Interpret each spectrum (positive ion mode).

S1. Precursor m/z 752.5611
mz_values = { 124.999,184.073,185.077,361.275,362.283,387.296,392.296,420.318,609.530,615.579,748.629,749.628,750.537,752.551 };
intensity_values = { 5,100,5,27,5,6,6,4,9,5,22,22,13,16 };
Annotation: Best ion formula, uncertain: C41H80NNaO7P+. Class: Glycerophospholipids. This ion alone may not settle the call. Confidence 0.87. RT 10.3 min.
Peak formulas, by exact mass: 361.275: C23H37O3+; 752.551: C41H80NNaO7P+ (precursor)

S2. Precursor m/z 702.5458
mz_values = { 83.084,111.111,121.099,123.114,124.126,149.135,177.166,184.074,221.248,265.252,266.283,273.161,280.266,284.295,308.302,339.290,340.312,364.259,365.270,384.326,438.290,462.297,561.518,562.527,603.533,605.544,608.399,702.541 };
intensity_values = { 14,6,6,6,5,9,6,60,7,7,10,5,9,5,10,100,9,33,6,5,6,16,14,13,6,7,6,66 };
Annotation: Best ion formula, uncertain: C39H77NO7P+. Class: Glycerophospholipids. Confidence 0.81. RT 10.3 min.
Peak formulas, by exact mass: 83.084: C6H11+; 265.252: C18H33O+; 266.283: C18H36N+; 284.295: C18H38NO+; 339.290: C21H39O3+; 364.259: C18H39NO4P+; 365.270: C22H37O4+; 384.326: C26H42NO+; 462.297: C23H45NO6P+; 562.527: C33H73NO3P+; 603.533: C39H71O4+ (loss of H6NO3P); 605.544: C39H73O4+ (loss of H4NO3P)

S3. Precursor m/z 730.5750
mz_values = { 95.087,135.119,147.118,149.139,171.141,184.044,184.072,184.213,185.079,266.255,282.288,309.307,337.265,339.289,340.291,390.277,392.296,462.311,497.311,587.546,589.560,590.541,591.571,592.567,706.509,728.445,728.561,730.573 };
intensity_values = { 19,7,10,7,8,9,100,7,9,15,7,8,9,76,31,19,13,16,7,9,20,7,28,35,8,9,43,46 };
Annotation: Best ion formula, uncertain: C41H81NO7P+. Class: Glycerophospholipids. Confidence 0.80. RT 10.3 min.
Peak formulas, by exact mass: 185.079: C9H13O4+; 339.289: C21H39O3+; 392.296: C27H38NO+; 591.571: C39H75O3+; 592.567: C38H74NO3+; 730.573: C41H81NO7P+ (precursor)

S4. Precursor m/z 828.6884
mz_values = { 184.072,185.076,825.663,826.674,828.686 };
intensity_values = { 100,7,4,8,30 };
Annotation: Best ion formula, uncertain: C48H95NO7P+. Confidence 0.67. RT 10.5 min.

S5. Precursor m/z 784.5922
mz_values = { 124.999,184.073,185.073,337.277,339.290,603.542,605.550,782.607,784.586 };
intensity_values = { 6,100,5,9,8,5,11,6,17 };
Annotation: Tentatively the lipid SM 38:5;O3 (C43H79N2O7P, [M+NH4]+). Confidence 0.57. RT 10.5 min.

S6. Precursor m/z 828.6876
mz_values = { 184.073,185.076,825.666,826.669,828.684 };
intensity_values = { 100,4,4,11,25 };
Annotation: Best ion formula, uncertain: C48H95NO7P+. Confidence 0.67. RT 10.7 min.

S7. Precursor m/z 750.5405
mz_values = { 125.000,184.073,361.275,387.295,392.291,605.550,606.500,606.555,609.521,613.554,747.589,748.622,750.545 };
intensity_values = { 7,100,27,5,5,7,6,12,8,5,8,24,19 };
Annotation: Composition C43H77NO7P+; not identified further. Class: Glycerophospholipids. This scan alone may not settle the call. Confidence 0.94. RT 10.7 min.
Peak formulas, by exact mass: 125.000: C2H6O4P+; 605.550: C39H73O4+; 606.500: C37H69NO3P+; 606.555: C42H72NO+; 613.554: C41H73O3+; 750.545: C43H77NO7P+ (precursor)

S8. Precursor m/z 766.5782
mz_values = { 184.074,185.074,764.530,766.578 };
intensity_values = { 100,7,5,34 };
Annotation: Best ion formula, uncertain: C44H81NO7P+. Class: Glycerophospholipids. Confidence 0.57. RT 10.8 min.

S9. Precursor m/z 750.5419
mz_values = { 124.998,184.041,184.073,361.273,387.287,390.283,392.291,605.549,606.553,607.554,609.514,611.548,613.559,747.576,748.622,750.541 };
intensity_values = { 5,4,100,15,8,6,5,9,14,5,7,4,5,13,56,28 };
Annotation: Best ion formula, uncertain: C43H77NO7P+. Class: Glycerophospholipids. This scan alone may not settle the call. Confidence 0.76. RT 10.8 min.
Peak formulas, by exact mass: 124.998: C2H6O4P+; 361.273: C23H37O3+; 387.287: C25H39O3+; 605.549: C39H73O4+; 613.559: C41H73O3+; 750.541: C43H77NO7P+ (precursor)

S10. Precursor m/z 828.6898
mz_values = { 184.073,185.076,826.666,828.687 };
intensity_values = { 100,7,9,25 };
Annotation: Best ion formula, uncertain: C48H95NO7P+. Confidence 0.67. RT 10.8 min.

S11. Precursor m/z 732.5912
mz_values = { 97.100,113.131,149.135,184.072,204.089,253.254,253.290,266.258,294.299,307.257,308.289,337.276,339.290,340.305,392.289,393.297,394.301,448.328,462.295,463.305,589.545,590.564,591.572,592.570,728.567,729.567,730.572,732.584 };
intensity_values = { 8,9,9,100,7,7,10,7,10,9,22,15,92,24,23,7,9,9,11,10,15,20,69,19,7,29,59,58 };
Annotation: Best ion formula, uncertain: C41H83NO7P+. Class: Glycerophospholipids. Confidence 0.74. RT 10.8 min.
Peak formulas, by exact mass: 97.100: C7H13+; 113.131: C8H17+; 253.290: C18H37+; 339.290: C21H39O3+; 392.289: C20H43NO4P+; 393.297: C24H41O4+; 462.295: C23H45NO6P+; 590.564: C35H77NO3P+; 591.572: C39H75O3+; 732.584: C41H83NO7P+ (precursor)

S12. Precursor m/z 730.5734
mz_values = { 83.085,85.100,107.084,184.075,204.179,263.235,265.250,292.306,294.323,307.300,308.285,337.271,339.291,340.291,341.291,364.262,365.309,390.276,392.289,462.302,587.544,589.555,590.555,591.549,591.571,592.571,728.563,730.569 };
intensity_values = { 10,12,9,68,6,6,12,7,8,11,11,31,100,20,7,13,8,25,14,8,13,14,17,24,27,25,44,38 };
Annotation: Best ion formula, uncertain: C41H81NO7P+. Class: Glycerophospholipids. Confidence 0.79. RT 10.9 min.
Peak formulas, by exact mass: 83.085: C6H11+; 85.100: C6H13+; 107.084: C8H11+; 263.235: C18H31O+; 265.250: C18H33O+; 307.300: C21H39O+; 337.271: C21H37O3+; 392.289: C20H43NO4P+; 589.555: C39H73O3+; 591.549: C35H76O4P+; 591.571: C39H75O3+

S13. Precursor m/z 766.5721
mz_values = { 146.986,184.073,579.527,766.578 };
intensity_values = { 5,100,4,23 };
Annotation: Composition C44H81NO7P+; not identified further. Class: Glycerophospholipids. This scan alone may not settle the call. Confidence 0.97. RT 10.9 min.

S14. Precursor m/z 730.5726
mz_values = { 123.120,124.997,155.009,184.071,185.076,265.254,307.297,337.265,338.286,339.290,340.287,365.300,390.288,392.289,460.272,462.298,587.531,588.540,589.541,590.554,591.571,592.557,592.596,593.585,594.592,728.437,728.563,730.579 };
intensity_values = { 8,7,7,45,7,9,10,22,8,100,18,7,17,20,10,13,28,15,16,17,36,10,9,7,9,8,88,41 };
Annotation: Likely formula C41H80NO7P ([M+H]+, ion C41H81NO7P+). Class: Glycerophospholipids. Confidence 0.74. RT 10.9 min.
Peak formulas, by exact mass: 155.009: C3H8O5P+; 265.254: C18H33O+; 307.297: C21H39O+; 338.286: C24H36N+; 339.290: C21H39O3+; 392.289: C20H43NO4P+; 462.298: C23H45NO6P+; 591.571: C39H75O3+; 593.585: C39H77O3+; 730.579: C41H81NO7P+ (precursor)

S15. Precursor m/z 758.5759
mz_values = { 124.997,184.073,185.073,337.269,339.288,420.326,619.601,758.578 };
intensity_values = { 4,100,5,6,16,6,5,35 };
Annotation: Likely formula C42H80NO8P ([M+H]+, ion C42H81NO8P+). Class: Glycerophospholipids. Confidence 0.88. RT 11.0 min.
Peak formulas, by exact mass: 339.288: C21H39O3+; 420.326: C22H47NO4P+; 619.601: C41H79O3+

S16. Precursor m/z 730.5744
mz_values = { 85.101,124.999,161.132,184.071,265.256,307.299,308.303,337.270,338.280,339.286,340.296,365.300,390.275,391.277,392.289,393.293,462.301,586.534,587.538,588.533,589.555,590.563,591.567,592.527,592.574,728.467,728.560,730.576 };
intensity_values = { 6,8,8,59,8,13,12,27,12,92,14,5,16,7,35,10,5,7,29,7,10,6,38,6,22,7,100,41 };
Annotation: Best ion formula, uncertain: C41H81NO7P+. Class: Glycerophospholipids. Confidence 0.84. RT 11.0 min.
Peak formulas, by exact mass: 85.101: C6H13+; 124.999: C2H6O4P+; 161.132: C12H17+; 307.299: C21H39O+; 337.270: C21H37O3+; 338.280: C17H41NO3P+; 339.286: C21H39O3+; 392.289: C20H43NO4P+; 587.538: C39H71O3+; 588.533: C38H70NO3+; 589.555: C39H73O3+; 590.563: C35H77NO3P+; 591.567: C39H75O3+; 592.527: C37H70NO4+; 730.576: C41H81NO7P+ (precursor)

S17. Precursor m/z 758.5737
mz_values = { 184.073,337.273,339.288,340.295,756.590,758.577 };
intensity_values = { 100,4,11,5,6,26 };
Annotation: Likely formula C42H80NO8P ([M+H]+, ion C42H81NO8P+). Class: Glycerophospholipids. Confidence 0.87. RT 11.0 min.
Peak formulas, by exact mass: 337.273: C21H37O3+; 339.288: C21H39O3+

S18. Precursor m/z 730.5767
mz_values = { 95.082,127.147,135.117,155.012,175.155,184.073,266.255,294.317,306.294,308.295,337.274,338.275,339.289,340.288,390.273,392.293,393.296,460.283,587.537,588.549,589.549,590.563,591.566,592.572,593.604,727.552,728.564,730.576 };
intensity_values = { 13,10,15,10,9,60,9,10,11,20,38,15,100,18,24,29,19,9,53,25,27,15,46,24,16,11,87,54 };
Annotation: Best ion formula, uncertain: C41H81NO7P+. Class: Glycerophospholipids. Confidence 0.74. RT 11.1 min.
Peak formulas, by exact mass: 127.147: C9H19+; 135.117: C10H15+; 294.317: C20H40N+; 308.295: C20H38NO+; 337.274: C21H37O3+; 339.289: C21H39O3+; 390.273: C20H41NO4P+; 393.296: C24H41O4+; 460.283: C23H43NO6P+; 587.537: C39H71O3+; 590.563: C35H77NO3P+; 730.576: C41H81NO7P+ (precursor)

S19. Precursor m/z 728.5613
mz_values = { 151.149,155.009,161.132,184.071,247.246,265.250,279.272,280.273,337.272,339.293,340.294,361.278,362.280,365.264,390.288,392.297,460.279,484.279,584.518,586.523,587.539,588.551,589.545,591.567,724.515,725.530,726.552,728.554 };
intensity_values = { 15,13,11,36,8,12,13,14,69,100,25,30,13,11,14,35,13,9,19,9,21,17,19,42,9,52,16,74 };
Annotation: Best ion formula, uncertain: C41H79NO7P+. Class: Glycerophospholipids. Confidence 0.74. RT 11.2 min.
Peak formulas, by exact mass: 151.149: C11H19+; 155.009: C3H8O5P+; 161.132: C12H17+; 265.250: C18H33O+; 337.272: C21H37O3+; 365.264: C22H37O4+; 460.279: C23H43NO6P+; 587.539: C39H71O3+; 591.567: C39H75O3+

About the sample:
Sample origin: Homo sapiens
MS platform: maXis
Sample metadata: blank or medium control
Material: sputum
Method: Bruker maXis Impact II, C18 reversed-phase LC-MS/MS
Clinical group: cystic fibrosis
Extract: ethyl acetate and methanol
Study: Longitudinal CF Sputum Samples
